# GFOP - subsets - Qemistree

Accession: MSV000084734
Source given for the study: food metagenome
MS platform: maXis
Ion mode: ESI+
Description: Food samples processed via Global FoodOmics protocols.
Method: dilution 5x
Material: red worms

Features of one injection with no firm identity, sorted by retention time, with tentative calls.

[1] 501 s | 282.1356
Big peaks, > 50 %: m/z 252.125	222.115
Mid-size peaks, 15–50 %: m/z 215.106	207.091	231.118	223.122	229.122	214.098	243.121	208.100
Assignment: Precursor loses CH2O to 252.125, C2H4O2 to 222.115.

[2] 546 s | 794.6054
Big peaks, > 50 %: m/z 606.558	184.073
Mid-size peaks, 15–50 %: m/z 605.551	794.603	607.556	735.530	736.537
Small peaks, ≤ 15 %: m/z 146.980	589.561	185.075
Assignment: Best ion formula, uncertain: C46H85NO7P+. This spectrum alone may not be enough to confirm it.
Annotated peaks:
184.073: C5H15NO4P+
589.561: C42H71N+•
605.551: C39H73O4+
735.530: C43H76O7P+
736.537: C43H77O7P+•
794.603: precursor

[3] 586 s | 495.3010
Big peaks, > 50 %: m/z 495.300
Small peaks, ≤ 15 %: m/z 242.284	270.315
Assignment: Best ion formula, uncertain: C33H39N2O2+. A better scan would help confirm this.

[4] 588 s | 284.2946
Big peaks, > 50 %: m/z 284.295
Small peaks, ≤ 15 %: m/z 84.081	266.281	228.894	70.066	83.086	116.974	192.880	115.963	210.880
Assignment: C18H38NO+; most likely C18H37NO as [M+H]+. No structure assigned.

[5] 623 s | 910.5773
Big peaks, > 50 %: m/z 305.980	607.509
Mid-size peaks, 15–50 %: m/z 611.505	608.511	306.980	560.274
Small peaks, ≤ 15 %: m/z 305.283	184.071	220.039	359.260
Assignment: No annotation.

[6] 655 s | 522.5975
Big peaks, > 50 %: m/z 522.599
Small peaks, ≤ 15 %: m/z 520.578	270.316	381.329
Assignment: Composition C36H76N+; not identified further.

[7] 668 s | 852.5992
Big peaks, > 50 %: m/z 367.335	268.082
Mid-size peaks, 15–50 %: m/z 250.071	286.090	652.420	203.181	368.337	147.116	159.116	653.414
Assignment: Small ions: 159.116 C12H15+.

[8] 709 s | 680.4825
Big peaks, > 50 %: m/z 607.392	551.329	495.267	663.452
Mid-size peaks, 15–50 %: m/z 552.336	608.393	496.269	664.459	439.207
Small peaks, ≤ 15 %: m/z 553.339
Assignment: [M+NH4]+ of C42H63O4P, probably Tris(2,4-di-tert-butylphenyl)phosphate, CC(C)(C)c1ccc(OP(=O)(Oc2ccc(C(C)(C)C)cc2C(C)(C)C)Oc2ccc(C(C)(C)C)cc2C(C)(C)C)c(C(C)(C)C)c1.
Annotated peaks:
495.267: C30H40O4P+
551.329: C34H48O4P+
552.336: C34H49O4P+•
607.392: C38H56O4P+
663.452: C42H64O4P+
664.459: C42H65O4P+•
Candidates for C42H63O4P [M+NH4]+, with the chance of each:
Tris(2,4-di-tert-butylphenyl)phosphate, CC(C)(C)c1ccc(OP(=O)(Oc2ccc(C(C)(C)C)cc2C(C)(C)C)Oc2ccc(C(C)(C)C)cc2C(C)(C)C)c(C(C)(C)C)c1: 0.80
something else: 0.20

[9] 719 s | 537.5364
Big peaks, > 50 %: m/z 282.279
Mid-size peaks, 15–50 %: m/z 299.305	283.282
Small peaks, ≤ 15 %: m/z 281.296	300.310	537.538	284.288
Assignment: [M+H]+ of C34H68N2O2; a weak lead is N-[2-(hexadecanoylamino)ethyl]hexadecanamide, CCCCCCCCCCCCCCCC(=O)NCCNC(=O)CCCCCCCCCCCCCCC or something close to it.
Annotated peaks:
281.296: C18H37N2+
282.279: C18H36NO+
299.305: C18H39N2O+
537.538: precursor
Candidates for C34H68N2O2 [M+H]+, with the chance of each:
N-[2-(hexadecanoylamino)ethyl]hexadecanamide, CCCCCCCCCCCCCCCC(=O)NCCNC(=O)CCCCCCCCCCCCCCC: 0.68
something else: 0.32

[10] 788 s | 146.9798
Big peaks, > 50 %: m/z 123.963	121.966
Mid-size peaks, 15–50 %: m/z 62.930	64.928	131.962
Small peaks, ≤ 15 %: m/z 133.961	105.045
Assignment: Likely inorganic or metal-containing ion.
